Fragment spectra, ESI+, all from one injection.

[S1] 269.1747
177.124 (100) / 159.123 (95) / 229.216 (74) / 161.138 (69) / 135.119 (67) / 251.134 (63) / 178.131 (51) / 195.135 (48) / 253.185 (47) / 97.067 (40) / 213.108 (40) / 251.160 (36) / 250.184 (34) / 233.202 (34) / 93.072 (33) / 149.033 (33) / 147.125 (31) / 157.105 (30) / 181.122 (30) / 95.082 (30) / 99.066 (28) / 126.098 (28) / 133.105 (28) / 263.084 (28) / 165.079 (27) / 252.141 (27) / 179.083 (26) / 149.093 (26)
By mass alone: 147.125 C5H15N4O+. No formula scored well. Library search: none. It comes off at 4.0 min.

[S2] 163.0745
163.075 (100) (C10H11O2+ (precursor)) / 105.035 (26) (C7H5O+ loss of C3H6O) / 122.027 (1) / 106.013 (1) / 106.028 (1) / 104.995 (1) / 91.058 (1) / 131.055 (1)
Tentative composition C10H11O2+. May be an in-source fragment. (p = 0.52). It comes off at 4.0 min.

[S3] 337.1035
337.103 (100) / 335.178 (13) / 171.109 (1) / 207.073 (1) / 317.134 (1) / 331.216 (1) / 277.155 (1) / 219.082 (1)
Tentative composition C18H18NaO5+. Another ion of the same compound would help confirm this. It comes off at 3.8 min.

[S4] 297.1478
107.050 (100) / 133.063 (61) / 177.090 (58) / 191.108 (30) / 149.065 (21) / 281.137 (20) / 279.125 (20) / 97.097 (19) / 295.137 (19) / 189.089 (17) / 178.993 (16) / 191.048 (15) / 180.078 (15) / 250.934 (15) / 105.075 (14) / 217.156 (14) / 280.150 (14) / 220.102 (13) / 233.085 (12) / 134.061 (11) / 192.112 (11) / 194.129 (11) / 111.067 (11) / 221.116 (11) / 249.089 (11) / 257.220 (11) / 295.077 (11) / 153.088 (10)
Tentative composition C19H21O3+. Some main peaks are unassigned, so the spectrum may be mixed. It comes off at 3.7 min.

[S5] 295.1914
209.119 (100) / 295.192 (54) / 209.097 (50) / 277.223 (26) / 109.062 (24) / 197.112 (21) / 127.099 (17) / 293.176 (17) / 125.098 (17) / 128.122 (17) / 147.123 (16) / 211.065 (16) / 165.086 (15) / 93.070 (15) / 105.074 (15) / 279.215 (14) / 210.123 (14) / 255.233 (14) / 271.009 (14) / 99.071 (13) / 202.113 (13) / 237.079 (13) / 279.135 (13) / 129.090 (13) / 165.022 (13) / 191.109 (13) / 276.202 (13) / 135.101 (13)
Tentative composition C17H27O4+. A better scan would help confirm this. Some main peaks are unassigned, so the spectrum may be mixed. It comes off at 3.9 min.

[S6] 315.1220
149.060 (100) (C9H9O2+ (*CCOC(=O)c1ccccc1)) / 105.032 (11) (C7H5O+ benzoyl) / 150.063 (11) / 149.012 (5) / 277.170 (3)
Likely Diethylene glycol dibenzoate, O=C(OCCOCCOC(=O)c1ccccc1)c1ccccc1 (C18H18O5, [M+H]+). A better scan would help confirm this. (p = 0.84). It comes off at 3.8 min.
Candidates for C18H18O5 [M+H]+, with the chance of each: Diethylene glycol dibenzoate, O=C(OCCOCCOC(=O)c1ccccc1)c1ccccc1 (0.84); something else (0.16)

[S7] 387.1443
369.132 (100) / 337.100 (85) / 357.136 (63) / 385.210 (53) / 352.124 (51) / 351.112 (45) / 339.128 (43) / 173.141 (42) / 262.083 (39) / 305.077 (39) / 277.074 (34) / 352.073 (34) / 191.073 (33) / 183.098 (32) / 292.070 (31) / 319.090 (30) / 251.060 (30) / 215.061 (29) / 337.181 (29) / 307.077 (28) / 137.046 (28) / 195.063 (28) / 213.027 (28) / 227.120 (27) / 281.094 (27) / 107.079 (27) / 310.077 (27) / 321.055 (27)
Mass differences fit CH2O to 357.136. Candidate ion formulas, none certain: C20H18F3N4O+ (score 0.73, explains 81%); C22H19N4O3+ (score 0.10, explains 71%). Top candidate: [M+H]+ of C20H17F3N4O. If C20H18F3N4O+: main product ions: 369.132 C20H16F3N4+, 357.136 C19H16F3N4+, 352.124 C20H16F2N3O+, 339.128 C20H17F2N2O+, 310.077 C17H10F2N3O+, 307.077 C17H9F2N4+, 262.083 C15H11F3N+, 251.060 C15H8FN2O+, 227.120 C14H15N2O+, 195.063 C11H9F2O+, 137.046 C5H5N4O+. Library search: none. It comes off at 3.7 min.

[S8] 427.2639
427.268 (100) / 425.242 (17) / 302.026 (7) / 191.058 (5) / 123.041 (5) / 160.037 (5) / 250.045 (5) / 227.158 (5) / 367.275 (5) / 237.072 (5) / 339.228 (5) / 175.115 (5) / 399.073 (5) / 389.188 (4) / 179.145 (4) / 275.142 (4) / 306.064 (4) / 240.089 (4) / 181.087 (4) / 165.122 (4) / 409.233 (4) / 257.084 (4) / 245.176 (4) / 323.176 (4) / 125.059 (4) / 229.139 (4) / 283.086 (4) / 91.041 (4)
By mass alone: 165.122 C6H17N2O3+. No formula scored well. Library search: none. It comes off at 4.0 min.

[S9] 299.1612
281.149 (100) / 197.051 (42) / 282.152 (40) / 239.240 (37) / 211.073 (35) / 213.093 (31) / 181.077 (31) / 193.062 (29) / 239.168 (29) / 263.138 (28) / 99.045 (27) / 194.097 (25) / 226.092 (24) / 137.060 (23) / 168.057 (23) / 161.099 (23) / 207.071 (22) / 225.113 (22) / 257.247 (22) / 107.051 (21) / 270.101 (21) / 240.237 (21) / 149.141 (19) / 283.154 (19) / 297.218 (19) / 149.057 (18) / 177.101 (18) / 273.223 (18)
Tentative composition C19H23O3+. A better scan would help confirm this. Some main peaks are unassigned, so the spectrum may be mixed. It comes off at 3.7 min.

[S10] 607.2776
247.077 (100) (C17H11O2+) / 163.062 (70) (C6H11O5+) / 337.109 (55) / 365.126 (39) (C18H21O8+) / 373.185 (38) (C18H29O8+) / 307.168 (35) (C21H23O2+) / 307.100 (34) (C12H19O9+) / 205.071 (32) (C8H13O6+) / 391.183 (29) (C14H31O12+) / 127.039 (25) (C6H7O3+) / 553.255 (19) / 95.049 (18) (C6H7O+) / 589.220 (18) / 146.057 (17) / 267.160 (17) (C15H23O4+) / 589.269 (16) (C31H41O11+ loss of H2O) / 289.092 (16) (C12H17O8+) / 366.122 (16) / 145.051 (15) (C6H9O4+) / 605.201 (15) / 175.099 (15) / 366.150 (15) / 409.200 (15) (C25H29O5+) / 337.067 (14) / 350.196 (14) / 103.038 (14) (C4H7O3+) / 245.138 (14) (C12H21O5+) / 215.071 (14) (C13H11O3+)
Likely formula C31H42O12 ([M+H]+, ion C31H43O12+). A better scan would help confirm this. (p = 0.79). It comes off at 3.9 min.

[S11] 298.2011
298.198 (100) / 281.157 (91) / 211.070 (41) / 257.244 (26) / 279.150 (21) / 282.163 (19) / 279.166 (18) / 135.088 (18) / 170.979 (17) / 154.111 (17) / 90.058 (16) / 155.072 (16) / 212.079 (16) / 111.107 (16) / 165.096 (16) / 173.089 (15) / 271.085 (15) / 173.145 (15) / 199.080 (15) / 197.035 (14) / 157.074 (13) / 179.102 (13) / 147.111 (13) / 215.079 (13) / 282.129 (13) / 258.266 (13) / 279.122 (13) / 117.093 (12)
Tentative composition C16H28NO4+. A better scan would help confirm this. Some main peaks are unassigned, so the spectrum may be mixed. It comes off at 3.8 min.

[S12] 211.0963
149.061 (100) (C9H9O2+ loss of C2H6O2) / 105.032 (54) (C7H5O+) / 99.045 (18) (C5H7O2+) / 193.157 (15) / 150.068 (13) / 193.124 (11) / 150.030 (7) / 175.101 (7) / 149.020 (6) / 175.146 (6) / 106.033 (6) / 93.071 (6) (C7H9+) / 175.120 (6) / 128.968 (5) / 101.063 (5) / 113.065 (5) / 135.110 (5) / 95.053 (5) / 166.080 (3)
Likely formula C11H14O4 ([M+H]+, ion C11H15O4+). A better scan would help confirm this. (p = 0.82). It comes off at 3.9 min.
Candidates for C11H14O4 [M+H]+, with the chance of each: 2-(2-Hydroxyethoxy)ethyl benzoate, O=C(OCCOCCO)c1ccccc1 (0.22); 2-(methoxymethoxy)ethyl benzoate, COCOCCOC(=O)c1ccccc1 (0.04); something else (0.74)

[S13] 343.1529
163.076 (100) (C10H11O2+) / 105.035 (25) (C7H5O+) / 164.081 (11) / 91.050 (6) / 327.175 (6) / 151.072 (5) / 151.044 (5) / 229.111 (5) / 158.068 (5) / 261.191 (5) / 185.143 (5) / 227.088 (4) (C18H11+) / 249.187 (4) / 224.107 (4) / 141.125 (4) / 162.929 (4) / 183.031 (4) / 242.047 (4) / 113.060 (4) / 117.055 (4) / 149.050 (4) / 207.093 (4) / 291.213 (4) / 303.183 (4) / 95.044 (4) / 123.084 (4) / 139.077 (4) / 149.086 (4)
Tentatively Di(propylene glycol) dibenzoate, CC(COCC(C)OC(=O)c1ccccc1)OC(=O)c1ccccc1 (C20H22O5, [M+H]+). (p = 0.56). It comes off at 4.0 min.
Candidates for C20H22O5 [M+H]+, with the chance of each: Di(propylene glycol) dibenzoate, CC(COCC(C)OC(=O)c1ccccc1)OC(=O)c1ccccc1 (0.56); 2-(2-benzoyloxypropoxy)propyl benzoate, CC(COC(=O)c1ccccc1)OCC(C)OC(=O)c1ccccc1 (0.09); 3-(3-benzoyloxypropoxy)propyl benzoate, O=C(OCCCOCCCOC(=O)c1ccccc1)c1ccccc1 (0.06); something else (0.29)

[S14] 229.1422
229.145 (100) (C12H21O4+ (precursor)) / 149.060 (58) (C9H9O2+ loss of C3H12O2) / 211.134 (52) (C12H19O3+ loss of H2O) / 99.045 (31) (C5H7O2+) / 173.117 (30) (C9H17O3+ loss of C3H4O) / 105.024 (20) / 118.051 (20) / 212.076 (19) / 227.142 (19) / 91.052 (18) / 135.083 (17) / 145.090 (16) / 193.121 (16) (C12H17O2+ loss of 2 H2O) / 210.157 (15) / 109.102 (14) (C8H13+) / 124.075 (7)
Tentative composition C12H21O4+. (p = 0.63). It comes off at 4.0 min.
Candidates for C12H20O4 [M+H]+, with the chance of each: C=CC1OC(C)(C)OC1C1COC(C)(C)O1 (0.12); something else (0.88)

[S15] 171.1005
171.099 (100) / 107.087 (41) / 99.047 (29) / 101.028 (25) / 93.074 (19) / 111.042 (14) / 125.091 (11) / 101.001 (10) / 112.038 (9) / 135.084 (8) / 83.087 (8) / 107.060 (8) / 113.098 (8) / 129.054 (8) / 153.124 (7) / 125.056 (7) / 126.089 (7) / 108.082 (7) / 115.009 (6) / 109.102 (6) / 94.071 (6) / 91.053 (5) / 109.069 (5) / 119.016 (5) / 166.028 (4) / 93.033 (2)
Mass differences fit C3H6 to 129.054. No formula scored well. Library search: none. It comes off at 4.1 min.

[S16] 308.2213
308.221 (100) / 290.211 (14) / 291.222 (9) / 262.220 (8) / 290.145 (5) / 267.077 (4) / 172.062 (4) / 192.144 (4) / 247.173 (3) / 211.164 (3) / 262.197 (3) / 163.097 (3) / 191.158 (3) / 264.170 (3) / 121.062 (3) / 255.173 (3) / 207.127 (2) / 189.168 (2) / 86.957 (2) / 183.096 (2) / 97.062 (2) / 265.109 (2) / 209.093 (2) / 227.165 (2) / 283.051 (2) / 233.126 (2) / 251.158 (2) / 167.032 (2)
Tentative composition C18H30NO3+. It comes off at 3.8 min.

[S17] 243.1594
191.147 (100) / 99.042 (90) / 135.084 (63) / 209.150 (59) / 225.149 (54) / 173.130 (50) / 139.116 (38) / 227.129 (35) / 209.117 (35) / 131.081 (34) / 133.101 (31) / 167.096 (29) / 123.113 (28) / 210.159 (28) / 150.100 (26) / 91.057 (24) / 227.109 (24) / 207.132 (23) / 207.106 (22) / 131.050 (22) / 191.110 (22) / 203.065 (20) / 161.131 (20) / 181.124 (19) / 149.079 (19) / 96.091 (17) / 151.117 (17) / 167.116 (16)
Tentative composition C13H23O4+. A better scan would help confirm this. Some main peaks are unassigned, so the spectrum may be mixed. It comes off at 3.7 min.

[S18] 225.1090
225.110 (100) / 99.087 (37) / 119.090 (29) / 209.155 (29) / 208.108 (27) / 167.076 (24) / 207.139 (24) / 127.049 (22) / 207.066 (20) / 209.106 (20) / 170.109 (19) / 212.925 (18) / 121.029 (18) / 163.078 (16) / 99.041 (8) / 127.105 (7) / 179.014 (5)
Tentative composition C10H18NaO4+. Another ion of the same compound would help confirm this. Some main peaks are unassigned, so the spectrum may be mixed. It comes off at 3.9 min.

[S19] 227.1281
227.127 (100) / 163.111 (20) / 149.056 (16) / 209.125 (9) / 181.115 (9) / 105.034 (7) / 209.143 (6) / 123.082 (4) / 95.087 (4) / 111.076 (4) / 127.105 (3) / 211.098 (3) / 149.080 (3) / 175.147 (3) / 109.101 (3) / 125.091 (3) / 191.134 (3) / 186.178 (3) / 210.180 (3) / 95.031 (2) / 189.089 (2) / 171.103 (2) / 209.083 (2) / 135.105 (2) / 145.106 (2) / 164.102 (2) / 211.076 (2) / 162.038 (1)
Composition C12H19O4+; not identified further. A better scan would help confirm this. It comes off at 3.7 min.

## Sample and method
Organism or sample type: Homo sapiens
Mass spectrometer: maXis
Study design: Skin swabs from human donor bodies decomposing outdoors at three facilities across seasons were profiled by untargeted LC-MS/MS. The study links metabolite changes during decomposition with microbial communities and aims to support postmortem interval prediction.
Sample metadata: method: reverse phase C18, positive ESI, maXis II; extract: 80% methanol; clinical group: deceased; material: skin swab; treatment: decomposition of donor body outdoors
Dataset: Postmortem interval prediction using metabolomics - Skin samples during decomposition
